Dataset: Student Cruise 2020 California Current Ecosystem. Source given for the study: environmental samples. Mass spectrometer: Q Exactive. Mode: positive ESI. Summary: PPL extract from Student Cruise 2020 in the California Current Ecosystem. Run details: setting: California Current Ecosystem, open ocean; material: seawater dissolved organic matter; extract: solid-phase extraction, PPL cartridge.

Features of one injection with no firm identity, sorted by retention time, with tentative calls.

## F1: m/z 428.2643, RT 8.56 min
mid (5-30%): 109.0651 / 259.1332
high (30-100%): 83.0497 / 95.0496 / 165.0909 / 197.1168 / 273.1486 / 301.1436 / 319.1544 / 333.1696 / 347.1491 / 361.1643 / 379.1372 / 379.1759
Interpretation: Tentative composition C22H38NO7+. Some main peaks are unassigned, so the spectrum may be mixed.

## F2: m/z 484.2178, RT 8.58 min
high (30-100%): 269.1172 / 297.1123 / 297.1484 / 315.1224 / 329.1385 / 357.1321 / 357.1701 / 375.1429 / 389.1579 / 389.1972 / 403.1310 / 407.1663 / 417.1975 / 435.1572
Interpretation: The ion is C23H34NO10+. A better scan would help confirm this.

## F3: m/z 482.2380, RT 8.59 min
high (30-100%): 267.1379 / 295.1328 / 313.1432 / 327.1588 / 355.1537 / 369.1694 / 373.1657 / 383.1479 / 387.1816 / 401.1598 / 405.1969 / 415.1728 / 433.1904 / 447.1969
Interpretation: C24H36NO9+; most likely C24H32O9 as [M+NH4]+. No structure assigned.

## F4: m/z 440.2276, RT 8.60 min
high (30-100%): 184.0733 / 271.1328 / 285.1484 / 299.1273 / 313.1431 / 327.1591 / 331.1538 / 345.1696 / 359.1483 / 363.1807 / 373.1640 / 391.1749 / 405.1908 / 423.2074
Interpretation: Neutral losses: H2O + NH3 to 405.1908. No confident formula. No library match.

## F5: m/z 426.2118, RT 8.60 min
high (30-100%): 229.1221 [C15H17O2+] / 257.1171 / 271.1330 / 289.1434 [C17H21O4+] / 299.1277 [C18H19O4+] / 303.1590 [C18H23O4+] / 317.1383 [C18H21O5+] / 331.1538 / 345.1329 / 349.1646 [C19H25O6+] / 359.1485 / 377.1591 / 391.1712 / 409.1849
Interpretation: C21H32NO8+; most likely C21H28O8 as [M+NH4]+. No structure assigned. (p = 0.98)

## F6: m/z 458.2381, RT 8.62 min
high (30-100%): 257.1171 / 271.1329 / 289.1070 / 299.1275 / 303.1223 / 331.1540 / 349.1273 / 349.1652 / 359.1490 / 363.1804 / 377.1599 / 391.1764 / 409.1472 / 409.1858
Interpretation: Likely calcium adduct ion: CaC17H39N4O6Na+. (p = 0.77)

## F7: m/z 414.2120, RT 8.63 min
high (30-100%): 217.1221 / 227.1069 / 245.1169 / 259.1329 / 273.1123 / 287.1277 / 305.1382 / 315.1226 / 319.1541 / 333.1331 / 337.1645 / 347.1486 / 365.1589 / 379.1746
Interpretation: C20H32NO8+; most likely C20H28O8 as [M+NH4]+. No structure assigned.

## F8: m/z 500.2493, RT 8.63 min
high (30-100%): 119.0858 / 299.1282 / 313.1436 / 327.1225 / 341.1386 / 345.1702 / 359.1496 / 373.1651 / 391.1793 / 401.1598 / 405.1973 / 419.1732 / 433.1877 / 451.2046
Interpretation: Tentative composition C24H38NO10+.

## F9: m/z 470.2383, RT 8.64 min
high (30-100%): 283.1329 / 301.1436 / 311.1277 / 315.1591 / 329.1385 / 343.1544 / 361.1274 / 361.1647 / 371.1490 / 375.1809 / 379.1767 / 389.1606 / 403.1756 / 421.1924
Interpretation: The ion is C23H36NO9+.

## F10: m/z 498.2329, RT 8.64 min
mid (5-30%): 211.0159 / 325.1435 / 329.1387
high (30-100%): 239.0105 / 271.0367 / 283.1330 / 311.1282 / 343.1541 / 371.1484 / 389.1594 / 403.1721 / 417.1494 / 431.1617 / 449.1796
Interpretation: The ion is C24H36NO10+. A better scan would help confirm this.

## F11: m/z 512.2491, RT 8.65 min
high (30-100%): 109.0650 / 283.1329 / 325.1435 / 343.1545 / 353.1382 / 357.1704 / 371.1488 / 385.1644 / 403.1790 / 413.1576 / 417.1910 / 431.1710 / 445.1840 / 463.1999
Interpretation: C25H38NO10+; most likely C25H34O10 as [M+NH4]+. No structure assigned.

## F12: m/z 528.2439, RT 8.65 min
high (30-100%): 166.1224 [C10H16NO+] / 167.0704 [C9H11O3+] / 173.0961 [C12H13O+] / 281.1175 [C18H17O3+] / 341.1389 / 373.1660 / 387.1413 / 401.1552 / 419.1710 [C22H27O8+] / 433.1845 / 447.1617 / 461.1710 / 479.1944 / 510.3589
Interpretation: Tentative composition C25H38NO11+. (p = 0.53)

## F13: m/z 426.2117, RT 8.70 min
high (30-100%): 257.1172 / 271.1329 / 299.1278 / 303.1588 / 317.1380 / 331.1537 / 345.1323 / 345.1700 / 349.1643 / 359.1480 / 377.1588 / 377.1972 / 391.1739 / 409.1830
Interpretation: C21H32NO8+; most likely C21H28O8 as [M+NH4]+. No structure assigned.

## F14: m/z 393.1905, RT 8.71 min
high (30-100%): 171.1169 [C13H15+] / 213.1270 / 227.1072 [C15H15O2+] / 241.1226 [C16H17O2+] / 255.1379 [C17H19O2+] / 273.1487 [C17H21O3+] / 283.1332 [C18H19O3+] / 301.1436 [C18H21O4+] / 315.1593 [C19H23O4+] / 319.1543 [C18H23O5+] / 333.1705 [C19H25O5+] / 343.1540 [C20H23O5+] / 361.1651 [C20H25O6+] / 393.1914 [precursor]
Interpretation: C21H29O7+; most likely C21H28O7 as [M+H]+. No structure assigned. (p = 0.86)

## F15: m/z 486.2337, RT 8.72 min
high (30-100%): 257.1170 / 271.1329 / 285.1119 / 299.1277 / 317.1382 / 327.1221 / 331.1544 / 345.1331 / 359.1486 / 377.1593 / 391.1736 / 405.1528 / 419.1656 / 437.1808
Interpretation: C23H36NO10+; most likely C23H32O10 as [M+NH4]+. No structure assigned.

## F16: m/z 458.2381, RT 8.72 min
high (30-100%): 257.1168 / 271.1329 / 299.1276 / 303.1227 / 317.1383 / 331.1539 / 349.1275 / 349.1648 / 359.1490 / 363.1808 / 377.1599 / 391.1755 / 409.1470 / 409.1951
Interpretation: Likely calcium adduct ion: CaC17H39N4O6Na+. (p = 0.77)

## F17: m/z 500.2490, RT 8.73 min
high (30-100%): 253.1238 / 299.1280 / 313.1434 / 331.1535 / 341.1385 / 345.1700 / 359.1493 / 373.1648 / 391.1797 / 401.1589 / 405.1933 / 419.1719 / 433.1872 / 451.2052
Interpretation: C24H38NO10+; most likely C24H34O10 as [M+NH4]+. No structure assigned.

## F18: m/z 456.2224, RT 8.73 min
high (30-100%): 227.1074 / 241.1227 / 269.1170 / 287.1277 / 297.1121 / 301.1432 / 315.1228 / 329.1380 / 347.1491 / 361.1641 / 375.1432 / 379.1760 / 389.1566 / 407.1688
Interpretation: C22H34NO9+; most likely C22H30O9 as [M+NH4]+. No structure assigned.

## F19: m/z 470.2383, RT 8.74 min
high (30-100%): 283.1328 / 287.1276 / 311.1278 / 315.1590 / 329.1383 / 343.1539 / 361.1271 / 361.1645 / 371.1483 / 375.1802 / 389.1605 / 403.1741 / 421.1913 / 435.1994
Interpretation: C23H36NO9+; most likely C23H32O9 as [M+NH4]+. No structure assigned.

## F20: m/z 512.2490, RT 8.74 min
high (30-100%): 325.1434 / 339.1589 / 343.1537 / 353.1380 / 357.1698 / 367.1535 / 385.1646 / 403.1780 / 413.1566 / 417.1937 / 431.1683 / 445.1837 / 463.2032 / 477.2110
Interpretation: C25H38NO10+; most likely C25H34O10 as [M+NH4]+. No structure assigned.

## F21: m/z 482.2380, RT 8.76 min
mid (5-30%): 281.1173 / 309.1485 / 369.1696 [C22H25O5+] / 447.1941
high (30-100%): 150.0674 [C9H10O2+•] / 276.9718 / 313.1432 / 327.1594 / 355.1540 [C21H23O5+] / 373.1648 [C21H25O6+] / 387.1803 [C22H27O6+] / 401.1588 / 415.1716 / 433.1891
Interpretation: C24H36NO9+; most likely C24H32O9 as [M+NH4]+. No structure assigned. (p = 0.96)

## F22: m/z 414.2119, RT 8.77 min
high (30-100%): 199.1117 [C14H15O+] / 227.1071 [C15H15O2+] / 245.1170 / 259.1332 / 273.1123 / 277.1436 [C16H21O4+] / 287.1281 [C17H19O4+] / 305.1385 [C17H21O5+] / 315.1229 [C18H19O5+] / 319.1542 [C18H23O5+] / 333.1332 / 337.1647 [C18H25O6+] / 347.1488 / 365.1592
Interpretation: C20H32NO8+; most likely C20H28O8 as [M+NH4]+. No structure assigned. (p = 0.97)

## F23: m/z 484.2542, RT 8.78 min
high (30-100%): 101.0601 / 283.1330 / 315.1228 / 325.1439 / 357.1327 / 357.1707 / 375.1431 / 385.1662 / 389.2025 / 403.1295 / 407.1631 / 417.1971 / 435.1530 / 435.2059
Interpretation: Tentative composition C24H38NO9+. A better scan would help confirm this. Some main peaks are unassigned, so the spectrum may be mixed.

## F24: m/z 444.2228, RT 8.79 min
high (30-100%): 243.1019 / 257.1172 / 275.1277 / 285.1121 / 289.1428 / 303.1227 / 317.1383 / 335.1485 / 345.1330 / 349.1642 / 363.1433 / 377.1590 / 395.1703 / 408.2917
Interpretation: C21H34NO9+; most likely C21H30O9 as [M+NH4]+. No structure assigned.

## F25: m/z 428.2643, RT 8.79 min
mid (5-30%): 125.0598 [C7H9O2+] / 163.1116 [C11H15O+] / 273.1116 / 301.1429 / 319.1535 / 329.1745 / 333.1690 / 347.1479 / 347.1854 [C20H27O5+] / 361.1629 / 361.2009 / 379.1735 / 379.2122 [C21H31O6+]
high (30-100%): 181.1221 [C11H17O2+]
Interpretation: C22H38NO7+; most likely C22H34O7 as [M+NH4]+. No structure assigned. (p = 0.83)

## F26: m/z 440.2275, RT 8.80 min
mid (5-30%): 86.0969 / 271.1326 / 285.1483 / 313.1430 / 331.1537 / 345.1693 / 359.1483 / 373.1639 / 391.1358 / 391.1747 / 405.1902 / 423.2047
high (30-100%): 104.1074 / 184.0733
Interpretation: By mass alone: 104.1074 C5H14NO+, 86.0969 C5H12N+. No confident formula. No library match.

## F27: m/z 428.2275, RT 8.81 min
mid (5-30%): 125.0598 [C7H9O2+] / 163.1116 [C11H15O+] / 273.1480 / 301.1430 / 319.1538 / 329.1744 / 333.1693 / 347.1479 / 347.1855 [C20H27O5+] / 361.1628 / 361.2011 / 379.1739 / 379.2126
high (30-100%): 181.1222 [C11H17O2+]
Interpretation: Tentative composition C21H34NO8+. (p = 0.76)

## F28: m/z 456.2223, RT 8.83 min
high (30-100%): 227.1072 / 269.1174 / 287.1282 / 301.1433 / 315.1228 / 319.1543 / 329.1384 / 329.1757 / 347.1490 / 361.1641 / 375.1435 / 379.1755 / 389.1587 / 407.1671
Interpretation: C22H34NO9+; most likely C22H30O9 as [M+NH4]+. No structure assigned.

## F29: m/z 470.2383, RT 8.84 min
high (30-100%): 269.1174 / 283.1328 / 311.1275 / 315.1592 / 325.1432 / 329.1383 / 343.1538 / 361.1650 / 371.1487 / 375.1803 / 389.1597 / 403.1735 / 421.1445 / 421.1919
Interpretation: The ion is C23H36NO9+.
